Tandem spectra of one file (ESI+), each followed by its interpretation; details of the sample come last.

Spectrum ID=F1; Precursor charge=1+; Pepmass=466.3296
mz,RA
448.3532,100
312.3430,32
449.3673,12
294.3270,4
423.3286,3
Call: Ion formula C23H49NO6P+; adduct and structure open. This scan alone may not settle the call. Some main peaks are unassigned, so the spectrum may be mixed. Eluted at 24.6 min.

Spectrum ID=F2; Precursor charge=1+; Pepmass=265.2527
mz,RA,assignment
265.2520,100,precursor
222.9764,57,
223.9780,47,
247.2420,38,C18H31+ (H2O lost)
97.1013,29,C7H13+
95.0857,29,C7H11+
109.1013,22,C8H13+
121.1013,20,C9H13+
135.1169,20,C10H15+
149.1324,17,C11H17+
111.1169,16,C8H15+
123.1169,13,C9H15+
163.1480,12,C12H19+
177.1636,9,C13H21+ (C5H12O lost)
Call: Ion formula C18H33O+; adduct and structure open. Eluted at 24.7 min.

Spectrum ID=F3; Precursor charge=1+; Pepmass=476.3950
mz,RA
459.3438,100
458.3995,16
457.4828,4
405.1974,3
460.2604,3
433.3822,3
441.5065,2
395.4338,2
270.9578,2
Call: Best ion formula, uncertain: C26H54NO6+. This scan alone may not settle the call. Some main peaks are unassigned, so the spectrum may be mixed. Eluted at 24.9 min.

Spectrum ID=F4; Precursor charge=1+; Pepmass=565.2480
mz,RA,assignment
223.0515,100,C11H12O3P+
565.2469,89,precursor
377.0910,46,C15H23O7P2+
271.2053,42,C19H27O+
279.1143,40,C15H20O3P+
215.1426,37,C15H19O+
239.0464,28,C11H12O4P+
147.1167,27,C11H15+
159.0803,25,C11H11O+
321.0285,23,C11H15O7P2+
453.1223,22,C21H27O7P2+
241.0621,19,C11H14O4P+
397.0595,16,C17H19O7P2+
509.1851,14,C25H35O7P2+ (C4H8 lost)
Call: Best ion formula, uncertain: C29H43O7P2+. Eluted at 25.2 min.

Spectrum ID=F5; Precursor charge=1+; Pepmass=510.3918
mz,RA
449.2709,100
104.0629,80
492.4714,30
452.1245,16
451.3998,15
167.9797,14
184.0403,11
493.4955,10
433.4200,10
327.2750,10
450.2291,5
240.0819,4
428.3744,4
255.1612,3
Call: Ion formula C26H57NO6P+; adduct and structure open. This scan alone may not settle the call. Eluted at 25.2 min.

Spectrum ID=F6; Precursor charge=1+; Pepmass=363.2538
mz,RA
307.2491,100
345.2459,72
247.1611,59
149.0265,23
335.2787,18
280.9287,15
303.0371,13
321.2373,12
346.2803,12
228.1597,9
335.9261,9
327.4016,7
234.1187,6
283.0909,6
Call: Best ion formula, uncertain: C22H35O4+. This scan alone may not settle the call. Eluted at 25.5 min.

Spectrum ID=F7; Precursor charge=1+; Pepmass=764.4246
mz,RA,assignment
764.4244,100,precursor
546.2571,34,
328.0902,13,C14H15N3NaO5+
219.1743,9,C15H23O+
736.4290,7,C43H59N3NaO6+ (CO lost)
285.0847,6,C13H14N2NaO4+
128.1071,5,C7H14NO+
242.0787,3,C12H13NNaO3+
300.0952,2,C13H15N3NaO4+
518.2628,2,
327.1673,2,C17H24N2NaO3+
749.3970,1,
241.1560,1,
216.0995,1,
Call: Best ion formula, uncertain: C44H59N3NaO7+. Eluted at 25.6 min.

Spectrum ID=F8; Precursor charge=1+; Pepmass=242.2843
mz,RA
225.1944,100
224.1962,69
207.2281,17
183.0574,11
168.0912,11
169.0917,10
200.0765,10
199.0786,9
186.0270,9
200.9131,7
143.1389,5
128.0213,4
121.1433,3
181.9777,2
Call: Ion formula C16H36N+; adduct and structure open. Some main peaks are unassigned, so the spectrum may be mixed. Eluted at 25.6 min.

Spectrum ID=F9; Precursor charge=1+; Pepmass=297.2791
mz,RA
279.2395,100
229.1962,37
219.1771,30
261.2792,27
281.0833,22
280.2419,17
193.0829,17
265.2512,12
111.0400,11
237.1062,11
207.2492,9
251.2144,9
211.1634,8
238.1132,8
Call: Ion formula C19H37O2+; adduct and structure open. This scan alone may not settle the call. Some main peaks are unassigned, so the spectrum may be mixed. Eluted at 25.6 min.

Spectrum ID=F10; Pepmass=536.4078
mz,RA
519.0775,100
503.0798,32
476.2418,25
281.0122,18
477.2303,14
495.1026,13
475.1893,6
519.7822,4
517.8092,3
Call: Ion formula C28H59NO6P+; adduct and structure open. This scan alone may not settle the call. Some main peaks are unassigned, so the spectrum may be mixed. Eluted at 25.6 min.

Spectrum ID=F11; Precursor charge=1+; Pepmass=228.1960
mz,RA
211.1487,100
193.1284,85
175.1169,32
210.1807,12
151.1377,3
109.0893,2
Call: Ion formula C13H26NO2+; adduct and structure open. This scan alone may not settle the call. Some main peaks are unassigned, so the spectrum may be mixed. Eluted at 25.7 min.

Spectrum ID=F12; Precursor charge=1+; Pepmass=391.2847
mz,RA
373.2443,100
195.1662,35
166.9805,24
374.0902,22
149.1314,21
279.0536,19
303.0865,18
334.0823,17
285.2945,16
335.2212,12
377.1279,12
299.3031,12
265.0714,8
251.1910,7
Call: Best ion formula, uncertain: C24H39O4+. This scan alone may not settle the call. Some main peaks are unassigned, so the spectrum may be mixed. Eluted at 25.7 min.

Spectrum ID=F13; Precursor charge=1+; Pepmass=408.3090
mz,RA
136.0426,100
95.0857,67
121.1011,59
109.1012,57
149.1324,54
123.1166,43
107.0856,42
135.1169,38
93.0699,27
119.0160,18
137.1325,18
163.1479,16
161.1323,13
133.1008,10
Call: Small ions: 163.1479 C12H19+, 161.1323 C12H17+, 149.1324 C11H17+, 137.1325 C10H17+, 135.1169 C10H15+, 133.1008 C10H13+, 123.1166 C9H15+, 121.1011 C9H13+, 109.1012 C8H13+, 107.0856 C8H11+, 95.0857 C7H11+, 93.0699 C7H9+. Eluted at 25.7 min.

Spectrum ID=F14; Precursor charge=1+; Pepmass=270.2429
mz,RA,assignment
229.9232,100,
175.1480,55,C13H19+ (C3H13NO2 lost)
193.1584,45,C13H21O+ (C3H11NO lost)
228.1957,32,C13H26NO2+ (C3H6 lost)
270.2426,28,precursor
211.1687,28,C13H23O2+ (C3H9N lost)
109.1013,22,C8H13+
239.9187,22,
95.0856,18,C7H11+
158.1539,16,C9H20NO+
97.1013,8,C7H13+
151.1481,7,C11H19+
133.1012,6,C10H13+
211.9120,6,
Call: Best ion formula, uncertain: C16H32NO2+. This scan alone may not settle the call. Eluted at 25.8 min.

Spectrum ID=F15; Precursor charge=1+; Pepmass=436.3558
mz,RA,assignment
436.3542,100,precursor
124.9997,19,C2H6O4P+
184.0730,18,C5H15NO4P+
98.9842,3,H4O4P+
Call: Likely formula C23H50NO4P ([M+H]+, ion C23H51NO4P+). Eluted at 25.8 min.
Ranked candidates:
  2-[hydroxy(octadecoxy)phosphoryl]oxyethyl-trimethylazanium, CCCCCCCCCCCCCCCCCCOP(=O)([O-])OCC[N+](C)(C)C as [M+H]+: 48%
  CCCCCCCCCCCCCCCCC(C)OP(=O)(O)OCC[N+](C)(C)C as [M+H]+: 5%
  none of these: 47%

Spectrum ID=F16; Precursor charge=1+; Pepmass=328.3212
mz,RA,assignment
328.3209,100,precursor
311.2943,98,C20H39O2+ (NH3 lost)
310.3101,29,C20H40NO+ (H2O lost)
95.0856,13,C7H11+
109.1012,11,C8H13+
97.1012,7,C7H13+
123.1168,6,C9H15+
267.2679,6,C18H35O+ (C2H7NO lost)
111.1167,4,
137.1325,3,
Call: Likely NAE 18:0, CCCCCCCCCCCCCCCCCC(=O)NCCO or a close isomer (C20H41NO2, [M+H]+). Class: Organonitrogen compounds. Eluted at 25.9 min.
Ranked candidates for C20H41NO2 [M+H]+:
  NAE 18:0, CCCCCCCCCCCCCCCCCC(=O)NCCO: 70%
  none of these: 30%

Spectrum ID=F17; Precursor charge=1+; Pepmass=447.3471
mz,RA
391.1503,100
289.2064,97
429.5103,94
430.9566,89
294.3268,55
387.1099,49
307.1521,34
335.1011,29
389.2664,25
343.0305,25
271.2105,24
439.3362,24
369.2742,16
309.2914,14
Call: Best ion formula, uncertain: C28H47O4+. This scan alone may not settle the call. Eluted at 26.1 min.

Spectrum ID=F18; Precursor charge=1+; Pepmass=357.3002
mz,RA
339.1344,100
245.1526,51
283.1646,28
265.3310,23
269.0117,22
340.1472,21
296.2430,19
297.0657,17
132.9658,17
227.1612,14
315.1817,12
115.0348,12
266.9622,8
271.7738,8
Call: Best ion formula, uncertain: C21H41O4+. Some main peaks are unassigned, so the spectrum may be mixed. Eluted at 26.1 min.

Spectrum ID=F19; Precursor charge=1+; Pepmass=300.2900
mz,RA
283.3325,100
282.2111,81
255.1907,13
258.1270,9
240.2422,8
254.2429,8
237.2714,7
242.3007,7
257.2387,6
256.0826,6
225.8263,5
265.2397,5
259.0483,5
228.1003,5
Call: Best ion formula, uncertain: C18H38NO2+. Eluted at 26.1 min.

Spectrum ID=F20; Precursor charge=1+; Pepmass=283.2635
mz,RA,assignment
283.2628,100,precursor
247.2422,17,C18H31+ (2 H2O lost)
95.0856,17,C7H11+
97.1013,15,C7H13+
109.1012,15,C8H13+
121.1012,12,C9H13+
248.2453,12,
265.2508,11,
111.1166,11,C8H15+
149.1325,11,C11H17+
163.1474,10,
135.1166,10,C10H15+
266.2566,9,
123.1170,8,C9H15+
Call: Likely formula C18H34O2 ([M+H]+, ion C18H35O2+). Eluted at 26.1 min.

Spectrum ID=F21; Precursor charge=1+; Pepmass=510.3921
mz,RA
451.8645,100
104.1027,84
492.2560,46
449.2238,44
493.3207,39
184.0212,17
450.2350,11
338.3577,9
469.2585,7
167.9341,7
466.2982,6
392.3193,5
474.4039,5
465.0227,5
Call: Best ion formula, uncertain: C26H57NO6P+. Some main peaks are unassigned, so the spectrum may be mixed. Eluted at 26.3 min.

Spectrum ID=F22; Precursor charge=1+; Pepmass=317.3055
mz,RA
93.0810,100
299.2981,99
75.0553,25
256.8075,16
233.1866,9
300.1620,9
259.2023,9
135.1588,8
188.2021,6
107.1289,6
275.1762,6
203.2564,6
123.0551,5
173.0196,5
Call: Best ion formula, uncertain: C19H41O3+. Some main peaks are unassigned, so the spectrum may be mixed. Eluted at 26.4 min.

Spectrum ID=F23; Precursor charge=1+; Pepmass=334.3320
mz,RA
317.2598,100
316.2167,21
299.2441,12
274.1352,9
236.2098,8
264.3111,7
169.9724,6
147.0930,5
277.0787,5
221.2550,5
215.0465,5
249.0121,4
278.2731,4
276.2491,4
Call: Best ion formula, uncertain: C19H44NO3+. This scan alone may not settle the call. Some main peaks are unassigned, so the spectrum may be mixed. Eluted at 26.5 min.

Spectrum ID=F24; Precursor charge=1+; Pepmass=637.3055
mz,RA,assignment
581.2421,100,C29H43O8P2+ (C4H8 lost)
525.1796,40,C25H35O8P2+
637.3040,30,precursor
393.0862,18,C15H23O8P2+
337.0236,7,C11H15O8P2+
469.1173,5,C21H27O8P2+
184.0730,4,
353.1869,3,
147.1168,2,
Call: [M+H]+ of C33H50O8P2; best candidate, uncertain: CC(C)(C)c1ccc(OP2(=O)OCC3(CO2)COP(=O)(Oc2ccc(C(C)(C)C)cc2C(C)(C)C)OC3)c(C(C)(C)C)c1. This scan alone may not settle the call. Eluted at 26.5 min.
Ranked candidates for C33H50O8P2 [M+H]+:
  CC(C)(C)c1ccc(OP2(=O)OCC3(CO2)COP(=O)(Oc2ccc(C(C)(C)C)cc2C(C)(C)C)OC3)c(C(C)(C)C)c1: 60%
  none of these: 40%

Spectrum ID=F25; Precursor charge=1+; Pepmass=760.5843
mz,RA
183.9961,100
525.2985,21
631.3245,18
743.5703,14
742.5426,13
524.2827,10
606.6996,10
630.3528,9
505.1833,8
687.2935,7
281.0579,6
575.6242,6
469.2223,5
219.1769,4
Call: Ion formula C42H83NO8P+; adduct and structure open. This scan alone may not settle the call. Eluted at 26.6 min.

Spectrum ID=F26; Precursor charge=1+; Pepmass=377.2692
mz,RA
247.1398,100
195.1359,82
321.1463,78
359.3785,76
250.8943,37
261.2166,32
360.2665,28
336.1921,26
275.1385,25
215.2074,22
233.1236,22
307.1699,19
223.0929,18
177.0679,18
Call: Best ion formula, uncertain: C23H37O4+. This scan alone may not settle the call. Eluted at 26.6 min.

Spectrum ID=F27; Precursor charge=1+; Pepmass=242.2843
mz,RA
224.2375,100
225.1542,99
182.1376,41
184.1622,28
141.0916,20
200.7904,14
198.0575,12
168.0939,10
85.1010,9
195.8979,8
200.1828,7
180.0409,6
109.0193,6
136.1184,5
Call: Ion formula C16H36N+; adduct and structure open. Some main peaks are unassigned, so the spectrum may be mixed. Eluted at 26.8 min.

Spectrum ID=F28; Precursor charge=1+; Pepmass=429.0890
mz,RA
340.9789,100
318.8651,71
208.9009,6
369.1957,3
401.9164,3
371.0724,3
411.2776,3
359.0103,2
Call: Reads as siloxane background ion. This scan alone may not settle the call. Eluted at 26.9 min.

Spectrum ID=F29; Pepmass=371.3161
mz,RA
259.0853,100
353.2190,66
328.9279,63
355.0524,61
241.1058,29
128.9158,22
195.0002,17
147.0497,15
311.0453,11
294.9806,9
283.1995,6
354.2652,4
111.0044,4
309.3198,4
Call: Ion formula C22H43O4+; adduct and structure open. This scan alone may not settle the call. Some main peaks are unassigned, so the spectrum may be mixed. Eluted at 27.0 min.

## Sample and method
Species: Homo sapiens
Instrument: LTQ Orbitrap Velos
Study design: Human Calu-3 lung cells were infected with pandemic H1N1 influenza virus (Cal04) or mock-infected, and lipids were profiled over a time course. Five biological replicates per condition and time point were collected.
Treatment: mock infection
Strain: Calu-3
Material: cultured lung cells, lipid extract
Method: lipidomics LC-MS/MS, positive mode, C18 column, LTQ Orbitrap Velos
Time: 12 h
Extract: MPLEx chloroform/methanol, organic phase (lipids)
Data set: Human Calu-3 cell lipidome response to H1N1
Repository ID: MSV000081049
